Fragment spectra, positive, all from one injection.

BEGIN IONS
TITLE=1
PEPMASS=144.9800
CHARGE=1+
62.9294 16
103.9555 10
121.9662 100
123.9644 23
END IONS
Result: Reads as inorganic or metal-containing ion. (p = 0.80). Retention time: 238 s.

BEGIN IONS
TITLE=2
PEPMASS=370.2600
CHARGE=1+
81.0700 23 C6H9+
93.0699 16 C7H9+
95.0855 19 C7H11+
105.0699 12 C8H9+
107.0856 17 C8H11+
109.1014 14 C8H13+
119.0856 11 C9H11+
121.1014 19 C9H13+
123.1169 31 C9H15+
131.0858 12 C10H11+
133.1015 19 C10H13+
145.1013 19 C11H13+
147.1169 18 C11H15+
155.0856 12 C12H11+
157.1012 26 C12H13+
159.1169 32 C12H15+
171.1170 14 C13H15+
173.1326 15 C13H17+
183.1170 14 C14H15+
185.1328 12 C14H17+
197.1328 25 C15H17+
201.1642 27 C15H21+
211.1484 47
228.0476 26
247.1692 17
253.1947 38 C19H25+
271.2050 55 C19H27O+
272.2085 13
289.2160 21 C19H29O2+
299.1996 24 C20H27O2+
311.1996 12
317.2167 83
318.2137 20
335.2383 20
353.2476 100
354.2506 19
END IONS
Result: Ion C20H36NO5+, likely [M+NH4]+ of C20H32O5; structure open. (p = 0.92). Retention time: 240 s.

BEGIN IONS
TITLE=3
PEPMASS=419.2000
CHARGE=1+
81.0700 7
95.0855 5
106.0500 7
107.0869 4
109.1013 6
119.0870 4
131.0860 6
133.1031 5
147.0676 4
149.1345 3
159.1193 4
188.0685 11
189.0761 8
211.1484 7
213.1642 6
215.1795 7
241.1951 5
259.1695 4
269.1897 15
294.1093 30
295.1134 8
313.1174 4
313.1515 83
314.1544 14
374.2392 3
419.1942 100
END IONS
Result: Low-mass fragments fit 131.0860 C10H11+, 109.1013 C8H13+, 106.0500 C3H8NO3+, 95.0855 C7H11+, 81.0700 C6H9+. Retention time: 240 s.

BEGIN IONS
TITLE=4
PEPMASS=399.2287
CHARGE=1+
107.0492 24 C7H7O+
108.0808 16 C7H10N+
126.0915 7 C7H12NO+
150.0914 16 C9H12NO+
168.1020 100 C9H14NO2+
169.1054 10
180.1019 5 C10H14NO2+
214.1228 14 C14H16NO+
256.1329 4 C16H18NO2+
274.1433 48 C16H20NO3+
275.1463 10
275.1752 17 C16H23N2O2+
293.1852 31 C16H25N2O3+
294.1886 6
339.2064 4 C21H27N2O2+
399.2281 13 precursor
END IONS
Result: Ion C23H31N2O4+, likely [M+H]+ of C23H30N2O4; structure open. (p = 0.84). Retention time: 243 s.

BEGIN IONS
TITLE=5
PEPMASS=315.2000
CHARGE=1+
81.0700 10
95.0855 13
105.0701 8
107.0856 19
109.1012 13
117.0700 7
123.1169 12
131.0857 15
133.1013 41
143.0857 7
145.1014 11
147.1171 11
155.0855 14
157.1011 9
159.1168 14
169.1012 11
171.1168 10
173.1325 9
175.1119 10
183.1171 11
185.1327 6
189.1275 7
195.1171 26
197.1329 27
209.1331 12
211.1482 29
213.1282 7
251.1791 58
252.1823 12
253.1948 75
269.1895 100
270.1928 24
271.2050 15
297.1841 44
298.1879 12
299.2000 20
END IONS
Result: Low-mass fragments fit 123.1169 C9H15+, 109.1012 C8H13+, 107.0856 C8H11+, 105.0701 C8H9+, 95.0855 C7H11+, 81.0700 C6H9+. Retention time: 244 s.

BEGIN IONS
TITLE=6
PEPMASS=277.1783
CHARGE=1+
81.0700 9 C6H9+
84.0808 5
91.0542 20 C7H7+
93.0699 4 C7H9+
95.0854 9 C7H11+
97.0648 10 C6H9O+
105.0699 19 C8H9+
107.0492 4 C7H7O+
107.0856 4 C8H11+
109.0649 25 C7H9O+
109.1013 6 C8H13+
111.0805 6 C7H11O+
117.0699 15 C9H9+
119.0855 3 C9H11+
121.0652 4 C8H9O+
121.1013 27 C9H13+
123.0805 44 C8H11O+
131.0872 5
135.1170 5 C10H15+
139.1120 10 C9H15O+
149.0234 4 C8H5O3+
149.0962 6 C10H13O+
155.0876 4
157.1010 4 C12H13+
165.0910 11 C10H13O2+
167.1067 6 C10H15O2+
173.1328 9 C13H17+
191.0857 7
213.1639 21 C16H21+
214.1675 4
224.1283 4
231.1741 57 C16H23O+
232.1814 11 C16H24O+•
233.1321 28
259.1731 4
277.1791 100 precursor
END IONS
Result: Tentatively 13-Keto-8(14)-Podocarpen-18-oic acid, CC1(C(=O)O)CCCC2(C)C3CCC(=O)C=C3CCC12 (C17H24O3, [M+H]+). (p = 0.61). Retention time: 244 s.
Candidates for C17H24O3 [M+H]+, with the chance of each: 13-Keto-8(14)-Podocarpen-18-oic acid, CC1(C(=O)O)CCCC2(C)C3CCC(=O)C=C3CCC12 (61%); not listed (39%)

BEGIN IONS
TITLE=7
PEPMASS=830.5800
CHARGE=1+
227.1428 5 C16H19O+
235.1478 7 C18H19+
245.1532 12 C16H21O2+
253.1582 10 C18H21O+
271.1686 21 C18H23O2+
297.1843 4 C20H25O2+
317.2257 12 C24H29+
335.2362 34 C24H31O+
336.2397 8
353.2473 100 C24H33O2+
354.2506 20
355.2617 9 C24H35O2+
371.2579 52 C24H35O3+
372.2613 12
373.2731 7 C24H37O3+
389.2684 63 C24H37O4+
390.2719 13
407.2792 26 C24H39O5+
408.2825 6
424.3054 14 C24H42NO5+
END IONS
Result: Tentatively 3-alpha-7-beta-12-keto, CC(CCC(=O)O)C1CCC2C3C(O)CC4CC(O)CCC4(C)C3CC(=O)C12C (C24H38O5, [2M+NH4]+). This ion alone may not settle the call. (p = 0.50). Retention time: 245 s.

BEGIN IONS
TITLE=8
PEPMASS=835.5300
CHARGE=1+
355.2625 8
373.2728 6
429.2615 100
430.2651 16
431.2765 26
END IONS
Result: Tentative composition C48H76NaO10+. (p = 0.85). Retention time: 246 s.

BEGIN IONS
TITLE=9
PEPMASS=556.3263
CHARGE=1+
81.0701 14 C6H9+
95.0855 27 C7H11+
107.0856 22 C8H11+
109.1013 21 C8H13+
121.1013 14 C9H13+
126.0221 26 C2H8NO3S+
133.1014 12 C10H13+
135.1170 16 C10H15+
145.1014 32 C11H13+
147.1170 18 C11H15+
157.1013 25 C12H13+
159.1169 45 C12H15+
161.1327 17 C12H17+
171.1169 16 C13H15+
173.1325 20 C13H17+
183.1172 12 C14H15+
185.1328 16 C14H17+
199.1485 13 C15H19+
211.1482 15 C16H19+
213.1641 19 C16H21+
223.1483 12 C17H19+
225.1637 14 C17H21+
239.1795 14 C18H23+
251.1796 20 C19H23+
253.1949 25 C19H25+
267.2103 89 C20H27+
268.2136 23
279.2102 21 C21H27+
321.2567 17
349.2891 35 C26H37+
377.2840 66 C27H37O+
378.2875 19
395.2950 12 C27H39O2+
502.2992 100 C29H44NO4S+
503.3021 42
520.3096 22 C29H46NO5S+
END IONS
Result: Ion C29H50NO7S+, likely [M+H]+ of C29H49NO7S; structure open. Likely class: Steroids and steroid derivatives. (p = 0.86). Retention time: 248 s.

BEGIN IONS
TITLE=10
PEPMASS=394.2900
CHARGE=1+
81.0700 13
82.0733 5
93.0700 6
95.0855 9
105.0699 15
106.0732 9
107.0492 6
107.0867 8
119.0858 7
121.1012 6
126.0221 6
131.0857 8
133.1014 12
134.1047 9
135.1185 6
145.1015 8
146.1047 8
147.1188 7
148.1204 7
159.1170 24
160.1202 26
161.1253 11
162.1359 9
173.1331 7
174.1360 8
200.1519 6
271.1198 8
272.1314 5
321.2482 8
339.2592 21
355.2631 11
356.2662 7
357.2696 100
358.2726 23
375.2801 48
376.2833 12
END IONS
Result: Low-mass fragments fit 173.1331 C13H17+, 159.1170 C12H15+, 145.1015 C11H13+, 133.1014 C10H13+, 131.0857 C10H11+, 121.1012 C9H13+, 119.0858 C9H11+, 107.0867 C8H11+, 105.0699 C8H9+, 95.0855 C7H11+, 93.0700 C7H9+, 81.0700 C6H9+. Retention time: 248 s.

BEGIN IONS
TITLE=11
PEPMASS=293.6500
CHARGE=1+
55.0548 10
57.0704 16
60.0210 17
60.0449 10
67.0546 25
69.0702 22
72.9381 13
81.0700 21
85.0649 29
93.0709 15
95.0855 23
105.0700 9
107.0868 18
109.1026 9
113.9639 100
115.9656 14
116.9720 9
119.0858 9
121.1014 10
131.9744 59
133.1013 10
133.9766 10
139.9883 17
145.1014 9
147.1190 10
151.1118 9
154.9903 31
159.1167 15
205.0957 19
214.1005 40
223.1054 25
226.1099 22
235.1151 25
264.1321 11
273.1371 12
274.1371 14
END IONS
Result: Low-mass fragments fit 93.0709 C7H9+, 81.0700 C6H9+, 69.0702 C5H9+, 67.0546 C5H7+, 60.0449 C2H6NO+, 57.0704 C4H9+, 55.0548 C4H7+. Retention time: 249 s.

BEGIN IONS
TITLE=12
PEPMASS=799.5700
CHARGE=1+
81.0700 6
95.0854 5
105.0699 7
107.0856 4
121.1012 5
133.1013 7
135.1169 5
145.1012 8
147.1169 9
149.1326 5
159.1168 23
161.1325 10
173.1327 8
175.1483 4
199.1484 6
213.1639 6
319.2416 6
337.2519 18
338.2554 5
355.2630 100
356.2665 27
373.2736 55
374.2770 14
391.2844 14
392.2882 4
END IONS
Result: Low-mass fragments fit 173.1327 C13H17+, 161.1325 C12H17+, 159.1168 C12H15+, 149.1326 C11H17+, 147.1169 C11H15+, 145.1012 C11H13+, 135.1169 C10H15+, 133.1013 C10H13+, 105.0699 C8H9+, 95.0854 C7H11+, 81.0700 C6H9+. Retention time: 249 s.

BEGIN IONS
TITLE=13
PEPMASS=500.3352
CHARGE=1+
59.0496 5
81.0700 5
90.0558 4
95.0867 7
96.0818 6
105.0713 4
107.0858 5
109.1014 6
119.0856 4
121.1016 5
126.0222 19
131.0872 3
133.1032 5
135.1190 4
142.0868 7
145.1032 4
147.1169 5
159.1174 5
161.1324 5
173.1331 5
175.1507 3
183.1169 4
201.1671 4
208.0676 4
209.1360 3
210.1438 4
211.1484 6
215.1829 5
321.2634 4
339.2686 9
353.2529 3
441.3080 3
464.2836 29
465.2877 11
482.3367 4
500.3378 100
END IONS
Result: Low-mass fragments fit 173.1331 C13H17+, 161.1324 C12H17+, 159.1174 C12H15+, 147.1169 C11H15+, 142.0868 C7H12NO2+, 121.1016 C9H13+, 119.0856 C9H11+, 109.1014 C8H13+, 107.0858 C8H11+, 96.0818 C6H10N+, 90.0558 C3H8NO2+, 81.0700 C6H9+, 59.0496 C3H7O+. Retention time: 250 s.

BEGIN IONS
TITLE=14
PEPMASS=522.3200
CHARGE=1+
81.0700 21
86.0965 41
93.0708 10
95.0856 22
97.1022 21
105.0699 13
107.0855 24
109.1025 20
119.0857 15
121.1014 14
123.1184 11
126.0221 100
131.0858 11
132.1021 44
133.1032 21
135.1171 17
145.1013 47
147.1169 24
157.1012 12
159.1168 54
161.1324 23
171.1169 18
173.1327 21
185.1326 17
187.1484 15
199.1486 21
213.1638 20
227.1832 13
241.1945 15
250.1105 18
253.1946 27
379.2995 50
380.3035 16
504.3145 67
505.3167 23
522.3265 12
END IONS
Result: Low-mass fragments fit 173.1327 C13H17+, 171.1169 C13H15+, 161.1324 C12H17+, 159.1168 C12H15+, 157.1012 C12H13+, 147.1169 C11H15+, 145.1013 C11H13+, 135.1171 C10H15+, 131.0858 C10H11+, 121.1014 C9H13+, 119.0857 C9H11+, 107.0855 C8H11+, 105.0699 C8H9+, 97.1022 C7H13+, 95.0856 C7H11+, 93.0708 C7H9+, 86.0965 C5H12N+, 81.0700 C6H9+. Possible markers: 86.0965 (leucine or isoleucine immonium). Retention time: 252 s.

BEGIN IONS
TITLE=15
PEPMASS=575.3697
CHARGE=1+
81.0700 14 C6H9+
95.0866 13 C7H11+
97.1023 13 C7H13+
107.0857 12 C8H11+
109.1026 13
119.0869 7
121.1016 11 C9H13+
123.1183 9
124.0885 9
126.0221 69 C2H8NO3S+
131.0873 9
133.1030 11
135.1186 9
145.1015 36 C11H13+
147.1172 14 C11H15+
157.1014 11 C12H13+
159.1167 39 C12H15+
161.1347 12
171.1193 11 C10H19S+
173.1327 12 C13H17+
184.0761 7 C12H10NO+
185.1351 9 C11H21S+
199.1515 13 C12H23S+
213.1640 11 C16H21+
227.1797 10 C17H23+
241.1982 10 C15H29S+
250.1109 18 C10H20NO4S+
253.1947 32 C19H25+
281.2309 8 C18H33S+
379.2997 49
380.3039 16
504.3145 100 C29H46NO4S+
505.3182 46
506.3278 9
522.3256 78 C29H48NO5S+
523.3284 38
END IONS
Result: [M+NH4]+ of C29H51NO7S; a weak lead is CC(CCCC(C)C1CCC2C3C(O)CC4CC(O)CCC4(C)C3CC(O)C12C)C(=O)NCCS(=O)(=O)O or something close to it. Likely class: Steroids and steroid derivatives. (p = 0.52). Retention time: 252 s.
Candidates for C29H51NO7S [M+NH4]+, with the chance of each: CC(CCCC(C)C1CCC2C3C(O)CC4CC(O)CCC4(C)C3CC(O)C12C)C(=O)NCCS(=O)(=O)O (27%); CC(CCCC(C)C1CCC2C3C(O)CC4CC(O)CC(O)C4(C)C3CCC12C)C(=O)NCCS(=O)(=O)O (3%); not listed (70%)

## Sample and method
Source: Mus musculus
Instrument: Q Exactive
Treatment: intermittent hypoxia and hypercapnia
Health: obstructive sleep apnea model
Genotype: Ldlr knockout
Method: RPLC positive mode Q Exactive
Medium: high-fat diet
Time: age 13.5 weeks
Material: feces
Title: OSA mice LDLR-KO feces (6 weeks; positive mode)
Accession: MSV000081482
